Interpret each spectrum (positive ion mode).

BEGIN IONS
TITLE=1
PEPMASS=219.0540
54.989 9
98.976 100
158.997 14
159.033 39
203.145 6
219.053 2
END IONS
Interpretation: Likely metal adduct ion. Observed at 5.2 min.

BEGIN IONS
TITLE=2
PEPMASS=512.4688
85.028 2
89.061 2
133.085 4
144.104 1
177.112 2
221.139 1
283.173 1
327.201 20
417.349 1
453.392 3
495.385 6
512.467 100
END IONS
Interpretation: Tentative composition C31H62NO4+. Observed at 5.2 min.

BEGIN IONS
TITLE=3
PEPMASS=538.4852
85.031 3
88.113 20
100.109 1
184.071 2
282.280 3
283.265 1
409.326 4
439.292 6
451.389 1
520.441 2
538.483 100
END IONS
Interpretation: Small ions: 88.113 C5H14N+. Formula candidates: C33H64NO4+ (41% of fragment height). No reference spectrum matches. Observed at 5.6 min.

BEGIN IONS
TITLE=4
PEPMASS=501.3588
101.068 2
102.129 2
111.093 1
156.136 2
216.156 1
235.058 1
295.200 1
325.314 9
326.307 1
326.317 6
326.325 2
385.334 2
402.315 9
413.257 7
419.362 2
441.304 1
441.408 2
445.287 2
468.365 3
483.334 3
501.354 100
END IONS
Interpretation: Composition C29H50NaO5+; not identified further. This ion alone may not settle the call. Observed at 5.5 min.

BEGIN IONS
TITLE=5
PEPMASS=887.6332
88.112 4
133.085 2
277.218 3
491.286 5
517.346 2
603.410 100 C39H55O5+
870.667 50
END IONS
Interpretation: Tentative composition C54H88NaO8+. This ion alone may not settle the call. Observed at 5.1 min.

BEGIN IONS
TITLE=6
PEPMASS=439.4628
59.065 2
88.113 100 C5H14N+
100.116 4
119.092 3
135.109 2
149.019 4
149.133 2
150.028 3
163.145 2
240.159 4
352.178 4
352.357 29 C23H46NO+ loss of C5H13N
361.252 2
379.296 34
422.253 18
422.352 9
439.463 64 C28H59N2O+ (precursor)
END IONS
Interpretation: Composition C28H59N2O+; not identified further. This scan alone may not settle the call. Observed at 5.1 min.

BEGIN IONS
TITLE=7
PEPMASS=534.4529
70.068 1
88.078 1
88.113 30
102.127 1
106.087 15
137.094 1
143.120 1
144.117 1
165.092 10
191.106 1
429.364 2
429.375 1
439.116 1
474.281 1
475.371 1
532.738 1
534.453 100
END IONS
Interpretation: Formula candidates: C33H60NO4+ (61% of fragment height). Assuming C33H60NO4+: main product ions: 165.092 C10H13O2+, 106.087 C4H12NO2+, 88.113 C5H14N+. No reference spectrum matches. Observed at 5.3 min.

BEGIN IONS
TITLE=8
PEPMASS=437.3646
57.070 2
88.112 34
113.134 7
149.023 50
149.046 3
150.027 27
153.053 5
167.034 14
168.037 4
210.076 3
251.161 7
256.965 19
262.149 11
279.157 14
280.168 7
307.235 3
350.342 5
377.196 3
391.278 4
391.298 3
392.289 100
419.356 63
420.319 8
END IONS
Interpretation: Tentative composition C27H49O4+. This ion alone may not settle the call. Observed at 5.4 min.

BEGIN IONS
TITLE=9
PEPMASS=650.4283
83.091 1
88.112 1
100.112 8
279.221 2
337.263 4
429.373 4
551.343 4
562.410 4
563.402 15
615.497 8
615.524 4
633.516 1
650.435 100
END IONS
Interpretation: Small ions: 100.112 C6H14N+, 88.112 C5H14N+. No formula scored well. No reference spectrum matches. Observed at 5.7 min.

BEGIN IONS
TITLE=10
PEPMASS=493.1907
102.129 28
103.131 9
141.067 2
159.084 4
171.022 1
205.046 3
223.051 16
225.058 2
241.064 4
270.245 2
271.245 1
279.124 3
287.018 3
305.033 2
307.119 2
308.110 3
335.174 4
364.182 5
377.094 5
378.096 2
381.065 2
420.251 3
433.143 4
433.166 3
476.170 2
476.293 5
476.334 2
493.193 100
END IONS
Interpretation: Tentative composition C25H35O6P2+. This scan alone may not settle the call. Observed at 4.6 min.

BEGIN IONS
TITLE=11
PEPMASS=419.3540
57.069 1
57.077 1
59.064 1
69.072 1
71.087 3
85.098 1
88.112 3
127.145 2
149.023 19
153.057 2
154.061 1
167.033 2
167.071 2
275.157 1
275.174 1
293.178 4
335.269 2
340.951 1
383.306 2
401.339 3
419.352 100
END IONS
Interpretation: Tentative composition C27H47O3+. Observed at 5.4 min.

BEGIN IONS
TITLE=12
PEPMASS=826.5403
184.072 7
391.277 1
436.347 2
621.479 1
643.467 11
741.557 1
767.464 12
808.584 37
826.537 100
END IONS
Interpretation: Composition C46H78NNaO8P+; not identified further. Observed at 5.5 min.

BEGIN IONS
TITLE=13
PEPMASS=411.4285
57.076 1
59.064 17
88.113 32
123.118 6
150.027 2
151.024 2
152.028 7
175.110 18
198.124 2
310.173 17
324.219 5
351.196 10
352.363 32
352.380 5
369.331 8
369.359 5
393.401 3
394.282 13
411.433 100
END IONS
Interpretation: Small ions: 123.118 C9H15+, 88.113 C5H14N+. No formula scored well. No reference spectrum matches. Observed at 5.4 min.

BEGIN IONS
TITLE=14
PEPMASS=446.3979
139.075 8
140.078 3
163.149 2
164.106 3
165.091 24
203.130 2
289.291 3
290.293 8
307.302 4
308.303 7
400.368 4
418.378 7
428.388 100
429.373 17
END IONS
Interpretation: Mass differences fit NH3 to 429.373, H2O to 428.388. Formula candidates: C29H52NO2+ (75% of fragment height); C24H52N3O4+ (83% of fragment height). The first would be C29H51NO2 as [M+H]+. Assuming C29H52NO2+: assigned ions: 429.373 C29H49O2+, 428.388 C29H50NO+, 307.302 C21H39O+, 165.091 C10H13O2+, 139.075 C8H11O2+. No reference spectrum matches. Observed at 5.0 min.

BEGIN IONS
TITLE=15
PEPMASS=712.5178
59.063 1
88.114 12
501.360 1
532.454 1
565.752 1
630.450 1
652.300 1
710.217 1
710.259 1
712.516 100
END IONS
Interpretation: Small ions: 88.114 C5H14N+. Formula candidates: C43H70NO7+ (58% of fragment height). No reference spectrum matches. Observed at 5.0 min.

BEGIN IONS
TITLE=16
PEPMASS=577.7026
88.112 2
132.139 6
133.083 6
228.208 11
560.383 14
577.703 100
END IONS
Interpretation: Small ions: 132.139 C7H18NO+, 88.112 C5H14N+. No formula scored well. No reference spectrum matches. Observed at 5.4 min.

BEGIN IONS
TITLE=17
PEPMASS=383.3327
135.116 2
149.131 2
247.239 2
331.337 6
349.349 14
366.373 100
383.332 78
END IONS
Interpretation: Tentative composition C27H43O+. This spectrum alone may not be enough to confirm it. Much of the strong signal is not assigned to this ion. Observed at 5.4 min.

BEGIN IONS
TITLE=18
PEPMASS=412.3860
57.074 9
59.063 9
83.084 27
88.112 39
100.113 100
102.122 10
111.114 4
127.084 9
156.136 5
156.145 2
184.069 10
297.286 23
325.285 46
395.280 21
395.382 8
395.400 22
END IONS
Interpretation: Small ions: 100.113 C6H14N+, 88.112 C5H14N+, 83.084 C6H11+. No formula scored well. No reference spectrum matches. Observed at 5.6 min.

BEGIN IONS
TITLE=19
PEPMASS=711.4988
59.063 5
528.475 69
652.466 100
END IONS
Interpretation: Tentative composition C42H67N2O7+. This ion alone may not settle the call. Observed at 5.4 min.

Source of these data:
Organism or sample type: Rattus norvegicus
Sex: Female
Treatment: 8 weeks exercise training
Method: RP LC-QTOF
Time: 106 week of age
Strain: low responder to training (LRT)
Material: plasma
Data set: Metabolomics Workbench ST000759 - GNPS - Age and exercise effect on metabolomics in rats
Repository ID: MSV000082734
